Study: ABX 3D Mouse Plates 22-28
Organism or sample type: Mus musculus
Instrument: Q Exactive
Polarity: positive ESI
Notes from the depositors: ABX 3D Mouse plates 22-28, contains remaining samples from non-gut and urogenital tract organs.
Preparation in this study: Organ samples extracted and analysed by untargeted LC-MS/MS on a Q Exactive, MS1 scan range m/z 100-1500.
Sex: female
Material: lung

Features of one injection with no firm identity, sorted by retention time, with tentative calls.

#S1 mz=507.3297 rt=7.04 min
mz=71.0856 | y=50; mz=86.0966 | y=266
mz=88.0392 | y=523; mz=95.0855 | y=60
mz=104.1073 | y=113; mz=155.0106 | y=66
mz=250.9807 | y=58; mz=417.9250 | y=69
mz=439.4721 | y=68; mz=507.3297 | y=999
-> Fragments with one fitting formula: 104.1073 C5H14NO+, 95.0855 C7H11+, 88.0392 C3H6NO2+, 86.0966 C5H12N+, 71.0856 C5H11+.

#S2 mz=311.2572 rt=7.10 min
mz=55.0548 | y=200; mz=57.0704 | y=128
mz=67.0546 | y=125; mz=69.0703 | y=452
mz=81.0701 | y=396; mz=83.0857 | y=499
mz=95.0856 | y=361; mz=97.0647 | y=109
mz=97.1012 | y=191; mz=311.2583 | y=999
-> A weak lead: MG 16:1, C19H36O4, [M+H-H2O]+.

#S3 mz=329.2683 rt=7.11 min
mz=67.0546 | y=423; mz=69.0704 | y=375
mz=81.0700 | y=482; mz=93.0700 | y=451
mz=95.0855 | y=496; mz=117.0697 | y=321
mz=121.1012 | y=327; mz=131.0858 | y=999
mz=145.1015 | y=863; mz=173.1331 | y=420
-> A weak lead: MG 16:1, C19H36O4, [M+H]+.

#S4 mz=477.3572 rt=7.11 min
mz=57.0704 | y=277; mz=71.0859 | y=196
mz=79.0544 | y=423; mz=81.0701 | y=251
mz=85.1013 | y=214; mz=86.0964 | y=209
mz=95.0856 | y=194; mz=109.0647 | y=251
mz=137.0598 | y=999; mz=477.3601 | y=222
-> Fragments with one fitting formula: 109.0647 C7H9O+, 95.0856 C7H11+, 86.0964 C5H12N+, 85.1013 C6H13+, 81.0701 C6H9+, 79.0544 C6H7+, 71.0859 C5H11+, 57.0704 C4H9+.

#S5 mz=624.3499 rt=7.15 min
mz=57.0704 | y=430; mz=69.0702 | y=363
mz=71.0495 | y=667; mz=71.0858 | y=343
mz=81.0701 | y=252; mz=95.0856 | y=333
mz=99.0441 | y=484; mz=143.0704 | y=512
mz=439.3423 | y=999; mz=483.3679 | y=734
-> A weak lead: PS 23:1;O, C29H54NO11P, [M+H]+.

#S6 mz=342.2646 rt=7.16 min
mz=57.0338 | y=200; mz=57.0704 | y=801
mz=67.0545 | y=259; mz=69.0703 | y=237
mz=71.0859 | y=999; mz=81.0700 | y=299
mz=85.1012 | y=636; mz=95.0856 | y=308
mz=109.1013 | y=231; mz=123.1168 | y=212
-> Best ion formula, uncertain: C19H36NO4+. This scan alone may not settle the call.

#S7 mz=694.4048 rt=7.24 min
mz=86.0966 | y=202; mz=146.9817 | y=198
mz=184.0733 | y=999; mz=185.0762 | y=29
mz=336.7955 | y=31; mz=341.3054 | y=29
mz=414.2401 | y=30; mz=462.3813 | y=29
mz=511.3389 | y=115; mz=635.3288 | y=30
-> Best ion formula, uncertain: C35H62NNaO9P+.

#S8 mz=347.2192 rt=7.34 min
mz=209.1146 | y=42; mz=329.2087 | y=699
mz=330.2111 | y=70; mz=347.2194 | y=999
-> Neutral losses: H2O to 329.2087. Likely formula C19H32O4 ([M+Na]+, ion C19H32NaO4+).

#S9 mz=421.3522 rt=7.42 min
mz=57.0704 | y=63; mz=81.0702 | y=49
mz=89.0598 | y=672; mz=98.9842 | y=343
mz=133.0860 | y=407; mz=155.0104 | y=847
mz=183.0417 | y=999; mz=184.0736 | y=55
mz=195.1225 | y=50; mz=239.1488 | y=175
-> Likely formula C23H48O6 ([M+H]+, ion C23H49O6+). Much of the strong signal is not assigned to this ion.

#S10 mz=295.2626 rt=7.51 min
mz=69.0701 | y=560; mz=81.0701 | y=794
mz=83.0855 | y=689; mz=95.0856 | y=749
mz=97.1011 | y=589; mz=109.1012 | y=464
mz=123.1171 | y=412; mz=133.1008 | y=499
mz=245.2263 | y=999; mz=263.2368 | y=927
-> Neutral losses: CH4O to 263.2368. A weak lead: FA 18:1;O methyl ester, C19H36O3, [M+H-H2O]+.

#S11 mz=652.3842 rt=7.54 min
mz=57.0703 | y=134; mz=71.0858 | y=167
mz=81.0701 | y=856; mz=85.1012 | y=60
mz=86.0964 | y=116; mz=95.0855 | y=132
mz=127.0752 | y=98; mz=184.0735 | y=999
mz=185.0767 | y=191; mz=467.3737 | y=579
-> A weak lead: PS 25:1;O, C31H58NO11P, [M+H]+. This scan alone may not settle the call.

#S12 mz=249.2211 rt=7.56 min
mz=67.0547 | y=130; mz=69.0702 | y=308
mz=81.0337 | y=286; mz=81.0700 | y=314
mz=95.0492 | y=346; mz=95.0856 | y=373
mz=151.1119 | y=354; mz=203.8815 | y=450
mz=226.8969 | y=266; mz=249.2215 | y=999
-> Ion formula C17H29O+; adduct and structure open.

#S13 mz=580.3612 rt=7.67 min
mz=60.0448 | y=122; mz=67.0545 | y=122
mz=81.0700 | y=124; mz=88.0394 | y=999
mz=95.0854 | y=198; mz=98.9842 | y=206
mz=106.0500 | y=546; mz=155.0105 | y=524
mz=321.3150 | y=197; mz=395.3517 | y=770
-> A weak lead: LPS 22:1, C28H54NO9P, [M+H]+.

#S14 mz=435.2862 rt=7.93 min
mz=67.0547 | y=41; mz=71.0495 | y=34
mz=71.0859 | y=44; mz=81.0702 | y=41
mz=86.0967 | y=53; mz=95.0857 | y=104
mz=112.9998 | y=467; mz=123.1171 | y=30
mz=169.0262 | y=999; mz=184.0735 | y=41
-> Best ion formula, uncertain: C22H44O6P+.
Candidates for C22H45O7P [M+H-H2O]+, with the chance of each: CCCCCCCCCCCCCCCCCC(=O)OCC(O)COP(=O)(O)OC (0.40); not listed (0.60)

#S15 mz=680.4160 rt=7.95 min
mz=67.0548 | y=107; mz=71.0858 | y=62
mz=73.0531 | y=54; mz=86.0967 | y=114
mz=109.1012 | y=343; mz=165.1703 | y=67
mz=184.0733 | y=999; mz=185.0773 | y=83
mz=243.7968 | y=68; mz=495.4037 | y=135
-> Fragments with one fitting formula: 109.1012 C8H13+, 86.0967 C5H12N+, 71.0858 C5H11+, 67.0548 C5H7+. Candidate ion formulas, none certain: C40H58NO8+, score 0.52. The first would be C40H57NO8 as [M+H]+.

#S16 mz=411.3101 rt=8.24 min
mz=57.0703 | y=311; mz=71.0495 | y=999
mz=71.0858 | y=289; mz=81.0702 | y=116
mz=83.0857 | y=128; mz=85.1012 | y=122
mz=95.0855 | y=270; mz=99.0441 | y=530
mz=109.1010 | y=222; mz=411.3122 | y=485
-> Best ion formula, uncertain: C24H43O5+.

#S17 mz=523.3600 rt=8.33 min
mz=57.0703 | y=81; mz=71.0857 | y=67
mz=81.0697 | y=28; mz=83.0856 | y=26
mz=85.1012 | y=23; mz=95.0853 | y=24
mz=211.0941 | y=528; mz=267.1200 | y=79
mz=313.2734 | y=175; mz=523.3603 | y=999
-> Best ion formula, uncertain: C28H52NaO7+.

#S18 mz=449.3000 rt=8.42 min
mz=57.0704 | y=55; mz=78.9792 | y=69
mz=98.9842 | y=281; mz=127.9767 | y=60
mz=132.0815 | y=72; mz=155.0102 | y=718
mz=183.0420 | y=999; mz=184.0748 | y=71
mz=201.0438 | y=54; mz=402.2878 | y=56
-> Fragments with one fitting formula: 132.0815 C9H10N+, 57.0704 C4H9+.

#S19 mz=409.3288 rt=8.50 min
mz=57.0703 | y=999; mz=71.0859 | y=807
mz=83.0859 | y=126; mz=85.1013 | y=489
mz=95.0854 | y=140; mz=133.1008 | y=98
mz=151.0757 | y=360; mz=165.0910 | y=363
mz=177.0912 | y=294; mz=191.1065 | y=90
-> Fragments with one fitting formula: 151.0757 C9H11O2+, 133.1008 C10H13+, 95.0854 C7H11+, 85.1013 C6H13+, 83.0859 C6H11+, 71.0859 C5H11+, 57.0703 C4H9+. Candidate ion formulas, none certain: C23H46NaO4+, score 0.15.

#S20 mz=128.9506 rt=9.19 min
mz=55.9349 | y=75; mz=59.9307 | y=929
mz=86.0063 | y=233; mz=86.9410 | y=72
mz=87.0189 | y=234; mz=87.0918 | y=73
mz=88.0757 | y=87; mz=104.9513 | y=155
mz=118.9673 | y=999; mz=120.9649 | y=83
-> Likely inorganic or metal-containing ion.

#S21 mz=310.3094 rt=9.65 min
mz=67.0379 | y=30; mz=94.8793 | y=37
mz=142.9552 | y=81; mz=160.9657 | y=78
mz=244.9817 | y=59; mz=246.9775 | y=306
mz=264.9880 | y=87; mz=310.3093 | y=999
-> Best ion formula, uncertain: C20H40NO+. Possibly formed in the source.

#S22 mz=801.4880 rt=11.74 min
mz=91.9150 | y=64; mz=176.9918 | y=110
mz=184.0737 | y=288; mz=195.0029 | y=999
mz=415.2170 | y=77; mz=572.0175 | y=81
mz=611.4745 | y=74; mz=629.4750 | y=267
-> Best ion formula, uncertain: C40H75NaO12P+.

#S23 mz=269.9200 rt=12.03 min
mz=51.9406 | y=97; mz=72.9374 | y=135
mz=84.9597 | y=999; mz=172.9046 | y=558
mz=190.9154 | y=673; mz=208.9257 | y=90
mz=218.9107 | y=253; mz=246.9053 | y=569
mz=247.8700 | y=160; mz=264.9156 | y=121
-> Likely inorganic or metal-containing ion.

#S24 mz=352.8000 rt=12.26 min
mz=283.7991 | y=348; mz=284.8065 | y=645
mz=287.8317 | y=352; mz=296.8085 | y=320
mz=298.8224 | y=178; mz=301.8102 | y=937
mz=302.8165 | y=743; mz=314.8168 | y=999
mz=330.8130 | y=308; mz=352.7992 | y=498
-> Likely inorganic or metal-containing ion.
